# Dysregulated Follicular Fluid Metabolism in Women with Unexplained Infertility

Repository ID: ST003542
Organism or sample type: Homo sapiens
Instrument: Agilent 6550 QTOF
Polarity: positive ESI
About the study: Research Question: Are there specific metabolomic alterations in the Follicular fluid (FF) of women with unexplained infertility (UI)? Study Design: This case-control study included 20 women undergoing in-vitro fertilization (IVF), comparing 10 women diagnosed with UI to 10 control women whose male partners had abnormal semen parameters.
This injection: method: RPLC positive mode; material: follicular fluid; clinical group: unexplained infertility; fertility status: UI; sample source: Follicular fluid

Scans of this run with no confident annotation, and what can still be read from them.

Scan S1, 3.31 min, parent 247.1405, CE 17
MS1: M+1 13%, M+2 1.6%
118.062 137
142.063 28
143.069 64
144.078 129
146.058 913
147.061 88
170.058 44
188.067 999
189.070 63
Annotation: Losses from the precursor: C3H9N to 188.067.

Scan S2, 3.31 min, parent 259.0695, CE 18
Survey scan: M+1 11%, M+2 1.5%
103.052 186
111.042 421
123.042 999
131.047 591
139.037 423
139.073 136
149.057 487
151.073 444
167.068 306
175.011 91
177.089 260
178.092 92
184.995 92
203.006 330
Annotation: Losses from the precursor: C4H8 to 203.006.

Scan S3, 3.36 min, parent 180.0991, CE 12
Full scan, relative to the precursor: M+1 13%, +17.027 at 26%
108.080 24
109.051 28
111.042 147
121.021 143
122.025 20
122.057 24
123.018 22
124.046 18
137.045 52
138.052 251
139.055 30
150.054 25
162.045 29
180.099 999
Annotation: Losses from the precursor: C3H6 to 138.052. By mass alone: 108.080 C7H10N+.

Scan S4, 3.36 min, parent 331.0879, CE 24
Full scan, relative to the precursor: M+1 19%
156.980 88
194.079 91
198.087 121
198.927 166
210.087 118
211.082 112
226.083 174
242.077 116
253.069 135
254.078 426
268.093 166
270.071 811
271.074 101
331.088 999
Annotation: The ion is C16H15N2O6+.

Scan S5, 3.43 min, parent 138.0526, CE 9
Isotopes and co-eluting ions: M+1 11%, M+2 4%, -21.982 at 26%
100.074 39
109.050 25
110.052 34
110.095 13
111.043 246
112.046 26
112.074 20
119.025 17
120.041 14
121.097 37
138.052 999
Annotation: Losses from the precursor: HCN to 111.043.

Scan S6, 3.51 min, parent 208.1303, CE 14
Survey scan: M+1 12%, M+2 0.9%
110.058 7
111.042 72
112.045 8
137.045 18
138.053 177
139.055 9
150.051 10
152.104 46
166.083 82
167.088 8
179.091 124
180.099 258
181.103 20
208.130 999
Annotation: The ion is C12H18NO2+. A better scan would help confirm this.

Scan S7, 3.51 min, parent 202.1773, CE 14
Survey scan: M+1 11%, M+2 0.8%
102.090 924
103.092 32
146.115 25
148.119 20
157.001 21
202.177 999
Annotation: Tentatively 4-Hydroxy-1-(2-hydroxyethyl)-2,2,6,6-tetramethylpiperidine, CC1(C)CC(O)CC(C)(C)N1CCO or a related isomer (C11H23NO2, [M+H]+). Class: Piperidines. Estimated probability 0.60.
Peak formulas, by exact mass: 102.090 = C5H12NO+ loss of C6H12O; 202.177 = precursor
Ranked candidates for C11H23NO2 [M+H]+: 4-Hydroxy-1-(2-hydroxyethyl)-2,2,6,6-tetramethylpiperidine, CC1(C)CC(O)CC(C)(C)N1CCO: 0.47; 1-(2-hydroxyethyl)-2,2,5,6-tetramethylpiperidin-4-ol, CC1C(O)CC(C)(C)N(CCO)C1C: 0.04; 1-hydroxy-2,2,6-trimethyl-6-propylpiperidin-4-ol, CCCC1(C)CC(O)CC(C)(C)N1O: 0.04; none of these: 0.45

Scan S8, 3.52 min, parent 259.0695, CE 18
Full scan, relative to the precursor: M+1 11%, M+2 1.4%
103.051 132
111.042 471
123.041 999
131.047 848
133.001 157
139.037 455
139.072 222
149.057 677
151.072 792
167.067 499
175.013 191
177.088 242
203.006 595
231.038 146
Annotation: Losses from the precursor: C2H4 to 231.038, C4H8 to 203.006.

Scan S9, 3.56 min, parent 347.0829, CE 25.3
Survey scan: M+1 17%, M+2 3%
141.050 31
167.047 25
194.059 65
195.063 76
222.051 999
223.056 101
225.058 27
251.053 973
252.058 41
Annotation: Tentatively COC(=O)c1c(C)nc(CO)c(C(=O)O)c1-c1ccccc1[N+](=O)[O-] or a related isomer (C16H14N2O7, [M+H]+). Class: Benzene and substituted derivatives. Estimated probability 0.52.
Peak formulas, by exact mass: 194.059 = C13H8NO+ loss of C3H7NO6; 195.063 = C10H11O4+ loss of C6H4N2O3; 222.051 = C11H10O5+•; 251.053 = C12H11O6+ loss of C4H4N2O
Ranked candidates for C16H14N2O7 [M+H]+: COC(=O)c1c(C)nc(CO)c(C(=O)O)c1-c1ccccc1[N+](=O)[O-]: 0.35; COC(=O)c1c(C)nc(CO)c(C(=O)O)c1-c1cccc([N+](=O)[O-])c1 (in silico): 0.04; none of these: 0.61

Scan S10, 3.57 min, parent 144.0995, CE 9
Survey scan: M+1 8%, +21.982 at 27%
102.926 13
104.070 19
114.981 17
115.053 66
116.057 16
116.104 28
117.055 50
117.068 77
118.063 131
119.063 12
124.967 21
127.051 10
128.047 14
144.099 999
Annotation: Losses from the precursor: CO to 116.104.

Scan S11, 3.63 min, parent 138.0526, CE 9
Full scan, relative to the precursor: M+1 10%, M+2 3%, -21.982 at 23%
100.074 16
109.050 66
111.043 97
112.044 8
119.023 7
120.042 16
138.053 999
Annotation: Losses from the precursor: H2O to 120.042, HCN to 111.043.

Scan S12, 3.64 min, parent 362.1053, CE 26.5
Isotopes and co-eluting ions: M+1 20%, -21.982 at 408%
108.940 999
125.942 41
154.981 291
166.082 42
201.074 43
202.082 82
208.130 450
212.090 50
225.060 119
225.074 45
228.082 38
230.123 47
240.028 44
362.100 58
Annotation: Formula candidates: C13H25NNaO5S2+ (90% of fragment height).

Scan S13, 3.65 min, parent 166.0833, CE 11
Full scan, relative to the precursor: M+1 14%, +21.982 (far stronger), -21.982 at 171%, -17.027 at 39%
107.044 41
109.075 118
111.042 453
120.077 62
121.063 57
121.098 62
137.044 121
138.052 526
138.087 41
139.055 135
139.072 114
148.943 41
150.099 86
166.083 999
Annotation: Best ion formula, uncertain: C7H13NNaO2+. Another ion of the same compound would help confirm this. Estimated probability 0.74.
Peak formulas, by exact mass: 111.042 = C6H7O2+ loss of CH6NNa; 120.077 = C6H11NNa+ loss of CH2O2; 138.052 = C5H9NNaO2+ loss of C2H4; 138.087 = C6H13NNaO+ loss of CO; 139.072 = C6H12NaO2+ loss of HCN; 166.083 = precursor

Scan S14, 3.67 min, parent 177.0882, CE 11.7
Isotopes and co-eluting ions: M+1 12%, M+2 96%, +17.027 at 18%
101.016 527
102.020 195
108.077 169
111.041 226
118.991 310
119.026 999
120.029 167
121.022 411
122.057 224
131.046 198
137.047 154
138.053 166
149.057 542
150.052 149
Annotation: Losses from the precursor: C2H4 to 149.057, C2H6O to 131.046.

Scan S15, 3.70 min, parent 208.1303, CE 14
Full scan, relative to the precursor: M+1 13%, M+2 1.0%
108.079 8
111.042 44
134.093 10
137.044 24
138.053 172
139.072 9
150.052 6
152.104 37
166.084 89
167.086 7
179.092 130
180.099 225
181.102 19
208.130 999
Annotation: Losses from the precursor: C2H4 to 180.099, C3H6 to 166.084.

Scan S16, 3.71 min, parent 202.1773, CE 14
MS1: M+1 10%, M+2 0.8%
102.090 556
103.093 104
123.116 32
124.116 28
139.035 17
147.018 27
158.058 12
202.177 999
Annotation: Tentatively 4-Hydroxy-1-(2-hydroxyethyl)-2,2,6,6-tetramethylpiperidine, CC1(C)CC(O)CC(C)(C)N1CCO (C11H23NO2, [M+H]+). A better scan would help confirm this. Estimated probability 0.54.
Peak formulas, by exact mass: 102.090 = C5H12NO+ loss of C6H12O; 123.116 = C9H15+ loss of C2H9NO2; 202.177 = precursor
Ranked candidates for C11H23NO2 [M+H]+: 4-Hydroxy-1-(2-hydroxyethyl)-2,2,6,6-tetramethylpiperidine, CC1(C)CC(O)CC(C)(C)N1CCO: 0.54; 1-(2-hydroxyethyl)-2,2,5,6-tetramethylpiperidin-4-ol, CC1C(O)CC(C)(C)N(CCO)C1C: 0.03; 1-hydroxy-2,2,6-trimethyl-6-propylpiperidin-4-ol, CCCC1(C)CC(O)CC(C)(C)N1O: 0.03; none of these: 0.40

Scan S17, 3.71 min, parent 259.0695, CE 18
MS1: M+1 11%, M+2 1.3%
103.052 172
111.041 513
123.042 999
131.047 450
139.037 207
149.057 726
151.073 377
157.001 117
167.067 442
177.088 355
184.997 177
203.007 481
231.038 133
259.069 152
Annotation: Losses from the precursor: C2H4 to 231.038, C4H8 to 203.007.

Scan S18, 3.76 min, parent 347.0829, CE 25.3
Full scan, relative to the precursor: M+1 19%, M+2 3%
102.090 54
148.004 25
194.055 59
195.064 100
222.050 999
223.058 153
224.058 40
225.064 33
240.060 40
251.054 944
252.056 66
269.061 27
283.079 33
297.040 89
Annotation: Tentatively COC(=O)c1c(C)nc(CO)c(C(=O)O)c1-c1ccccc1[N+](=O)[O-] or a related isomer (C16H14N2O7, [M+H]+). Class: Benzene and substituted derivatives. Estimated probability 0.52.
Peak formulas, by exact mass: 195.064 = C10H11O4+ loss of C6H4N2O3; 222.050 = C11H10O5+•; 223.058 = C11H11O5+ loss of C5H4N2O2; 251.054 = C12H11O6+ loss of C4H4N2O
Ranked candidates for C16H14N2O7 [M+H]+: COC(=O)c1c(C)nc(CO)c(C(=O)O)c1-c1ccccc1[N+](=O)[O-]: 0.35; COC(=O)c1c(C)nc(CO)c(C(=O)O)c1-c1cccc([N+](=O)[O-])c1 (in silico): 0.04; none of these: 0.61

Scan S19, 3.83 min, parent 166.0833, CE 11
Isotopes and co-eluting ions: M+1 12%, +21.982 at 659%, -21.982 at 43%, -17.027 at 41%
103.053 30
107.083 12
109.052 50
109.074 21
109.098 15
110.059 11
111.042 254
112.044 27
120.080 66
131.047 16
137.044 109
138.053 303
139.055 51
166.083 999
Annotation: Best ion formula, uncertain: C7H13NNaO2+. Another ion of the same compound would help confirm this.

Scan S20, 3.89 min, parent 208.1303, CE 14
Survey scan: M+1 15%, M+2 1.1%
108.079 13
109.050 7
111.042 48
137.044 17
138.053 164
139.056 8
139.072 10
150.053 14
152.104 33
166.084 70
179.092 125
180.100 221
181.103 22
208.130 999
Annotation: Best ion formula, uncertain: C12H18NO2+. A better scan would help confirm this. Estimated probability 0.76.
Peak formulas, by exact mass: 138.053 = C7H8NO2+ loss of C5H10; 150.053 = C8H8NO2+ loss of C4H10; 166.084 = C9H12NO2+ loss of C3H6; 180.100 = C10H14NO2+ loss of C2H4; 208.130 = precursor

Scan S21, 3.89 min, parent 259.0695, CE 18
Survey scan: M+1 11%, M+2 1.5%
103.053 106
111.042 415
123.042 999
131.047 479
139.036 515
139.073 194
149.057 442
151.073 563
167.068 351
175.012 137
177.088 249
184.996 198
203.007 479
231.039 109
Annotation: Losses from the precursor: C2H4 to 231.039, C4H8 to 203.007. By mass alone: 103.053 C8H7+.

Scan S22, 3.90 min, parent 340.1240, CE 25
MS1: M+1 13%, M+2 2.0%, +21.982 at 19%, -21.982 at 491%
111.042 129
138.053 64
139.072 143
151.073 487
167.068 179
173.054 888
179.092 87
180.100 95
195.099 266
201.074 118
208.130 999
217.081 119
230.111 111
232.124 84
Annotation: By mass alone: 173.054 C6H9N2O4+.

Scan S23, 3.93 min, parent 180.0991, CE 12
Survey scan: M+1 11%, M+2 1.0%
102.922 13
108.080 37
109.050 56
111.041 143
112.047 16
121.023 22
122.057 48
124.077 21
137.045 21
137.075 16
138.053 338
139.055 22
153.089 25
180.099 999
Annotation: Losses from the precursor: C3H6 to 138.053. By mass alone: 108.080 C7H10N+.

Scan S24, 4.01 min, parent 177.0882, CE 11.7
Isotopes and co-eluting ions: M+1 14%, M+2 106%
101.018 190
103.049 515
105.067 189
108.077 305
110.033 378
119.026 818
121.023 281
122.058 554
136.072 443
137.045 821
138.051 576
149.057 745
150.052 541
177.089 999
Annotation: Losses from the precursor: C2H4 to 149.057. By mass alone: 110.033 C4H4N3O+.

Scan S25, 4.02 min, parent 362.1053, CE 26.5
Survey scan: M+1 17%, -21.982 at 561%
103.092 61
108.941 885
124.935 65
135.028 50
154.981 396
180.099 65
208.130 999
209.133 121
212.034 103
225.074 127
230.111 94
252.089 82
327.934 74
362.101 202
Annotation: Formula candidates: C13H25NNaO5S2+ (84% of fragment height).

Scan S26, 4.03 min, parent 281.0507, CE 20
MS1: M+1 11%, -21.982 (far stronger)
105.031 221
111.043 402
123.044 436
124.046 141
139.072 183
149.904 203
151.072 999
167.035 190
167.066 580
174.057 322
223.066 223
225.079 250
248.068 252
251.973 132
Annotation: Not annotated.

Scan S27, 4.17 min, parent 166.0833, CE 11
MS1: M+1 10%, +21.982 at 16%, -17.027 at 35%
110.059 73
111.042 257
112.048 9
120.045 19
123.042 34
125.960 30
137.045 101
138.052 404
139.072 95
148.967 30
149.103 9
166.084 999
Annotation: Losses from the precursor: HCN to 139.072, C2H4 to 138.052.

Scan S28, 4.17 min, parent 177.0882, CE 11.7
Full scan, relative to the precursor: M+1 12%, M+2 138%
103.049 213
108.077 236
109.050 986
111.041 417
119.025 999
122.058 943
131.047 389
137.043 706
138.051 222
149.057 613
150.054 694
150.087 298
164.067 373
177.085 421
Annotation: Losses from the precursor: C2H4 to 149.057, C2H6O to 131.047.

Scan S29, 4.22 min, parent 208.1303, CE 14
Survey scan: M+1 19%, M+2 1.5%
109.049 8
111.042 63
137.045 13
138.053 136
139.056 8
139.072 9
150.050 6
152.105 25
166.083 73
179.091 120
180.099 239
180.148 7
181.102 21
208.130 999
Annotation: The ion is C12H18NO2+. A better scan would help confirm this.
